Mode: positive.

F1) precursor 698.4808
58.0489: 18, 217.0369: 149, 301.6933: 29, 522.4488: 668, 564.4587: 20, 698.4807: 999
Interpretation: Ion C36H69NNaO10+, likely [M+Na]+ of C36H69NO10; structure open. This ion alone may not settle the call. Estimated probability 0.90. Eluted at 844 s.
Annotated peaks: 217.0369 = C11H7NO4+•; 522.4488 = C30H61NNaO4+; 698.4807 = precursor

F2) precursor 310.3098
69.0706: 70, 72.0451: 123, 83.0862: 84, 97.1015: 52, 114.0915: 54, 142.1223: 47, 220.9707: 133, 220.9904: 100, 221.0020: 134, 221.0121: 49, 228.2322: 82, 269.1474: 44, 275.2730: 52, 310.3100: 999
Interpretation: The ion is C20H40NO+. May be an in-source fragment. Eluted at 820 s.

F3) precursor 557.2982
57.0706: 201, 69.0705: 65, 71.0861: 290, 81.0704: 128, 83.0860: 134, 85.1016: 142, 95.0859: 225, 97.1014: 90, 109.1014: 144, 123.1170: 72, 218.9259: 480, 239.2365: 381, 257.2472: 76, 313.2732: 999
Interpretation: The ion is C25H49O11S+. Class: Glycerolipids. Estimated probability 0.96. Eluted at 855 s.
Annotated peaks: 57.0706 = C4H9+; 69.0705 = C5H9+; 71.0861 = C5H11+; 81.0704 = C6H9+; 83.0860 = C6H11+; 85.1016 = C6H13+; 95.0859 = C7H11+; 97.1014 = C7H13+; 109.1014 = C8H13+; 123.1170 = C9H15+; 239.2365 = C16H31O+; 257.2472 = C16H33O2+

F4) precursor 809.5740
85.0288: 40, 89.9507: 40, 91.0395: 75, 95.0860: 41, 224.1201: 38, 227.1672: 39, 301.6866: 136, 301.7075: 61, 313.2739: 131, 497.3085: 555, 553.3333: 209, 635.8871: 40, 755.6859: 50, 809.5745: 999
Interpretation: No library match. No formula scored well. Low-mass fragments fit 95.0860 C7H11+, 91.0395 C3H7O3+, 85.0288 C4H5O2+. Eluted at 848 s.

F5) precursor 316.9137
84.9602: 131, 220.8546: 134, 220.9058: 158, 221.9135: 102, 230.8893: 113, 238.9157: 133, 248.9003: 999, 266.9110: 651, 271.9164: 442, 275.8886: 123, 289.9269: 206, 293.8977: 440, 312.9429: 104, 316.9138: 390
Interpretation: Likely inorganic or metal-containing ion. Estimated probability 0.80. Eluted at 855 s.

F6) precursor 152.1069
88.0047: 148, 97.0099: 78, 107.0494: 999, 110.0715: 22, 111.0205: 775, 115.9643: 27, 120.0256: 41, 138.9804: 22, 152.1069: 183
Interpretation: Ion formula probably C9H14NO+. Estimated probability 0.89. Eluted at 845 s.
Annotated peaks: 107.0494 = C7H7O+ loss of C2H7N; 152.1069 = precursor

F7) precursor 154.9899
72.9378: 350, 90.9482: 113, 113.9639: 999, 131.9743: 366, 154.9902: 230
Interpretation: Likely inorganic or metal-containing ion. Estimated probability 0.80. Eluted at 854 s.

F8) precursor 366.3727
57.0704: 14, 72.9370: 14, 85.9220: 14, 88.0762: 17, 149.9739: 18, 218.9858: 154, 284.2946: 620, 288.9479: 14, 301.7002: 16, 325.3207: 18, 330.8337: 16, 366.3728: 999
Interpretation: Ion formula probably C24H48NO+. Estimated probability 0.81. Eluted at 832 s.
Annotated peaks: 284.2946 = C18H38NO+ loss of C6H10; 366.3728 = precursor
Possible structures for C24H47NO [M+H]+ (probability): N-cyclohexyloctadecanamide, CCCCCCCCCCCCCCCCCC(=O)NC1CCCCC1 12%; none of these 88%

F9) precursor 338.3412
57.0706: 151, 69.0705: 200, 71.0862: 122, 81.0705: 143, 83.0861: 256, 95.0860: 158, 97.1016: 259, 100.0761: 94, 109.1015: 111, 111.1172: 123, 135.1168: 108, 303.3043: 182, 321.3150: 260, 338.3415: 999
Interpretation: Ion C22H44NO+, likely [M+H]+ of C22H43NO; structure open. Class: Fatty Acyls. Estimated probability 0.95. Eluted at 834 s.
Annotated peaks: 57.0706 = C4H9+; 69.0705 = C5H9+; 71.0862 = C5H11+; 81.0705 = C6H9+; 83.0861 = C6H11+; 95.0860 = C7H11+; 97.1016 = C7H13+; 100.0761 = C5H10NO+; 109.1015 = C8H13+; 111.1172 = C8H15+; 135.1168 = C10H15+; 303.3043 = C22H39+ loss of H2O + NH3; 321.3150 = C22H41O+ loss of NH3; 338.3415 = precursor

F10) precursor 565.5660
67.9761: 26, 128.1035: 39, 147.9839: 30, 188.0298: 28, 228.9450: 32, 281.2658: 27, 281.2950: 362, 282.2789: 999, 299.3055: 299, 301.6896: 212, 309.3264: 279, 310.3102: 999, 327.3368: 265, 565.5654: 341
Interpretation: Likely N-[2-(hexadecanoylamino)ethyl]octadecanamide, CCCCCCCCCCCCCCCCCC(=O)NCCNC(=O)CCCCCCCCCCCCCCC or a close isomer (C36H72N2O2, [M+H]+). Class: Fatty Acyls. Estimated probability 0.73. Eluted at 836 s.
Annotated peaks: 281.2950 = C18H37N2+; 282.2789 = C18H36NO+; 299.3055 = C18H39N2O+; 309.3264 = C20H41N2+; 310.3102 = C20H40NO+; 327.3368 = C20H43N2O+; 565.5654 = precursor
Possible structures for C36H72N2O2 [M+H]+ (probability): N-[2-(hexadecanoylamino)ethyl]octadecanamide, CCCCCCCCCCCCCCCCCC(=O)NCCNC(=O)CCCCCCCCCCCCCCC 73%; none of these 27%

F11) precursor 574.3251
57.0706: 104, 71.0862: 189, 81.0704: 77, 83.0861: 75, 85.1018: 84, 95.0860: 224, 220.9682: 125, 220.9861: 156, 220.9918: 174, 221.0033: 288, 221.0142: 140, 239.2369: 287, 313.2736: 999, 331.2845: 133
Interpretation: Tentatively the lipid SQMG 16:0 (C25H48O11S, [M+NH4]+). Estimated probability 0.59. Eluted at 841 s.
Annotated peaks: 57.0706 = C4H9+; 71.0862 = C5H11+; 81.0704 = C6H9+; 83.0861 = C6H11+; 85.1018 = C6H13+; 95.0860 = C7H11+; 221.0142 = C3H9O11+; 239.2369 = C16H31O+; 313.2736 = C19H37O3+; 331.2845 = C19H39O4+

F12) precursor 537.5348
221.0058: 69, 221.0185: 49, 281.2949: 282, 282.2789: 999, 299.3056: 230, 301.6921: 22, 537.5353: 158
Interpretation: Likely N-[2-(hexadecanoylamino)ethyl]hexadecanamide, CCCCCCCCCCCCCCCC(=O)NCCNC(=O)CCCCCCCCCCCCCCC or a close isomer (C34H68N2O2, [M+H]+). Class: Fatty Acyls. Estimated probability 0.71. Eluted at 796 s.
Annotated peaks: 281.2949 = C18H37N2+; 282.2789 = C18H36NO+; 299.3056 = C18H39N2O+; 537.5353 = precursor
Possible structures for C34H68N2O2 [M+H]+ (probability): N-[2-(hexadecanoylamino)ethyl]hexadecanamide, CCCCCCCCCCCCCCCC(=O)NCCNC(=O)CCCCCCCCCCCCCCC 71%; 2-hexyl-N-[2-(2-hexyldecanoylamino)ethyl]decanamide, CCCCCCCCC(CCCCCC)C(=O)NCCNC(=O)C(CCCCCC)CCCCCCCC 4%; none of these 25%

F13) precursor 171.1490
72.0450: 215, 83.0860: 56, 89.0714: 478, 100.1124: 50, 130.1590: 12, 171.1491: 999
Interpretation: Ion C9H19N2O+, likely [M+H]+ of C9H18N2O; structure open. Estimated probability 0.90. Eluted at 818 s.
Annotated peaks: 72.0450 = C3H6NO+ loss of C6H13N; 83.0860 = C6H11+ loss of C3H8N2O; 89.0714 = C3H9N2O+ loss of C6H10; 100.1124 = C6H14N+ loss of C3H5NO; 171.1491 = precursor
Possible structures for C9H18N2O [M+H]+ (probability): 3-Cyclohexyl-1,1-dimethylurea, CN(C)C(=O)NC1CCCCC1 28%; none of these 72%

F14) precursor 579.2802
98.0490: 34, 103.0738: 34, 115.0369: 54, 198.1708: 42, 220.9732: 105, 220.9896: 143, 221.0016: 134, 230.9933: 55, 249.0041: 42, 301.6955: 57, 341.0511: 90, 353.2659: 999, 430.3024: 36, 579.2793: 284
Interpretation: Tentatively the lipid SQMG 16:0 (C25H48O11S, [M+Na]+). Estimated probability 0.54. Eluted at 837 s.
Annotated peaks: 115.0369 = C3H8NaO3+; 220.9732 = C4H6NaO7S+; 341.0511 = C9H18NaO10S+; 353.2659 = C19H38NaO4+; 579.2793 = precursor

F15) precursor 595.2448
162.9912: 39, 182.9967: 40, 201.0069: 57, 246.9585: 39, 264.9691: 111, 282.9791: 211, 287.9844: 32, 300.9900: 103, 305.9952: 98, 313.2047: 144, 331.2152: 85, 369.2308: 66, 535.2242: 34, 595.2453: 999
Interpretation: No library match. No formula scored well. Mass differences fit C2H4O2 to 535.2242. Eluted at 853 s.

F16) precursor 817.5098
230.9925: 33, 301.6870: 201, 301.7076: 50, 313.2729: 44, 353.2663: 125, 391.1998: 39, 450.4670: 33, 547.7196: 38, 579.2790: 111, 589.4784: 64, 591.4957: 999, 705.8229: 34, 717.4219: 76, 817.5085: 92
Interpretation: Tentatively the lipid SQDG 32:0 (C41H78O12S, [M+Na]+). Estimated probability 0.66. Eluted at 781 s.
Annotated peaks: 353.2663 = C19H38NaO4+; 717.4219 = C35H66NaO11S+; 817.5085 = precursor

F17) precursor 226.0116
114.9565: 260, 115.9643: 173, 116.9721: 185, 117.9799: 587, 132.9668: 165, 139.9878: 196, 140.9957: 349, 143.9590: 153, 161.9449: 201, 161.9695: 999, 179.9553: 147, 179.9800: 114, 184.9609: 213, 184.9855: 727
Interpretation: Likely inorganic or metal-containing ion. Estimated probability 0.80. Eluted at 853 s.

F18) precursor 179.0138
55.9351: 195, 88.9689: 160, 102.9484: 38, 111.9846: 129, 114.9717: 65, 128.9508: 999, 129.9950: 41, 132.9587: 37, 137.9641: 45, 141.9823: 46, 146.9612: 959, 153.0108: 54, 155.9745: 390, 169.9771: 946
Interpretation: Likely inorganic or metal-containing ion. Estimated probability 0.80. Eluted at 856 s.

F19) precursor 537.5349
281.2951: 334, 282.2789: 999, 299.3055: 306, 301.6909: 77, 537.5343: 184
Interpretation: Likely N-[2-(hexadecanoylamino)ethyl]hexadecanamide, CCCCCCCCCCCCCCCC(=O)NCCNC(=O)CCCCCCCCCCCCCCC or a close isomer (C34H68N2O2, [M+H]+). Class: Fatty Acyls. Estimated probability 0.72. Eluted at 817 s.
Annotated peaks: 281.2951 = C18H37N2+; 282.2789 = C18H36NO+; 299.3055 = C18H39N2O+; 537.5343 = precursor
Possible structures for C34H68N2O2 [M+H]+ (probability): N-[2-(hexadecanoylamino)ethyl]hexadecanamide, CCCCCCCCCCCCCCCC(=O)NCCNC(=O)CCCCCCCCCCCCCCC 72%; 2-hexyl-N-[2-(2-hexyldecanoylamino)ethyl]decanamide, CCCCCCCCC(CCCCCC)C(=O)NCCNC(=O)C(CCCCCC)CCCCCCCC 4%; none of these 24%

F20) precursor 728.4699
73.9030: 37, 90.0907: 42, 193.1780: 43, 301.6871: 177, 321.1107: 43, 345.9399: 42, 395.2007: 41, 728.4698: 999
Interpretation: Ion formula probably C37H71KNO10+. This ion alone may not settle the call. Eluted at 780 s.

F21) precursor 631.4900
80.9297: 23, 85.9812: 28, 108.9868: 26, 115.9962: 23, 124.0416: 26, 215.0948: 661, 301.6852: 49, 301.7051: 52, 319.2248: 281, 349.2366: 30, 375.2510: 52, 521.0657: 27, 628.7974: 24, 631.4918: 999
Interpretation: The ion is C37H68NaO6+. Eluted at 780 s.

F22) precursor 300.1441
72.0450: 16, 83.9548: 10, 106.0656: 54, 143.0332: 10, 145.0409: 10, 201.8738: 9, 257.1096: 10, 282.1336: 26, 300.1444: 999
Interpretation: Ion formula probably C14H22NO6+. Estimated probability 0.51. Eluted at 838 s.
Annotated peaks: 72.0450 = C3H6NO+; 106.0656 = C7H8N+; 143.0332 = C6H7O4+; 282.1336 = C14H20NO5+ loss of H2O; 300.1444 = precursor

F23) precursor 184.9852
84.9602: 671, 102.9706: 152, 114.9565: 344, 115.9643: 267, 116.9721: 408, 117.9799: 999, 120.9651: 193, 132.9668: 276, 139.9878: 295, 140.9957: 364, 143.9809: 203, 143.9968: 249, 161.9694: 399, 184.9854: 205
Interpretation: Likely inorganic or metal-containing ion. Estimated probability 0.80. Eluted at 853 s.

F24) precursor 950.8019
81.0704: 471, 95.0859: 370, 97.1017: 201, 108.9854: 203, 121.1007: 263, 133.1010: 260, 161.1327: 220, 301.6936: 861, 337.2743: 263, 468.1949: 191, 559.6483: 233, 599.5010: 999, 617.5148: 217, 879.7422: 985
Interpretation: Ion formula probably C57H108NO9+. This ion alone may not settle the call. Eluted at 843 s.

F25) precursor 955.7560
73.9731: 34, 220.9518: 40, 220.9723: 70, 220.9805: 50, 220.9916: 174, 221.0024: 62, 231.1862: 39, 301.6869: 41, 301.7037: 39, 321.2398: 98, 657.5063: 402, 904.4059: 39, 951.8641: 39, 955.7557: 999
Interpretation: Ion formula probably C57H104NaO9+. Eluted at 844 s.
Annotated peaks: 220.9916 = C4H6NaO9+; 321.2398 = C18H34NaO3+; 657.5063 = C39H70NaO6+; 955.7557 = precursor

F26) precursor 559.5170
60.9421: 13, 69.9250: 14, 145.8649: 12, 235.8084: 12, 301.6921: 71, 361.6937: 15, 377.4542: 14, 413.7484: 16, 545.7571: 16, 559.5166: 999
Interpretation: The ion is C34H68N2NaO2+. This ion alone may not settle the call. Eluted at 810 s.

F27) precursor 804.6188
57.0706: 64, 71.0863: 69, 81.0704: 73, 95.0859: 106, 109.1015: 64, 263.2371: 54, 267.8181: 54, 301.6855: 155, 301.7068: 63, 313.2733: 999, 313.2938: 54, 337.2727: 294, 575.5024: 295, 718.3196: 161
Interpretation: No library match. No formula scored well. Low-mass fragments fit 109.1015 C8H13+, 95.0859 C7H11+, 81.0704 C6H9+. Eluted at 844 s.

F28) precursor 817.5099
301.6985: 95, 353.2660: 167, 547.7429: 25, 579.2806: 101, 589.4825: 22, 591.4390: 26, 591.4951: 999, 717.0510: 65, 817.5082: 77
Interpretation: Tentatively the lipid SQDG 32:0 (C41H78O12S, [M+Na]+). Estimated probability 0.67. Eluted at 834 s.
Annotated peaks: 353.2660 = C19H38NaO4+; 579.2806 = C25H48NaO11S+; 817.5082 = precursor

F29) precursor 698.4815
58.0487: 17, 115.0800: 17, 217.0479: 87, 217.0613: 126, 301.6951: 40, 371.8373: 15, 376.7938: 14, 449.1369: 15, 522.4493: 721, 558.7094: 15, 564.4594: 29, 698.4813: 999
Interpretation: Ion C36H69NNaO10+, likely [M+Na]+ of C36H69NO10; structure open. This ion alone may not settle the call. Estimated probability 0.90. Eluted at 788 s.
Annotated peaks: 522.4493 = C30H61NNaO4+; 564.4594 = C32H63NNaO5+; 698.4813 = precursor

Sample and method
Species named by the depositors: Synechococcus and Environmental
MS platform: Q-Exactive HF
Preparation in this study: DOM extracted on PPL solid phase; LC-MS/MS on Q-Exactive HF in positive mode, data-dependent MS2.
Method: Q-Exactive HF, positive mode, MS2
Dataset: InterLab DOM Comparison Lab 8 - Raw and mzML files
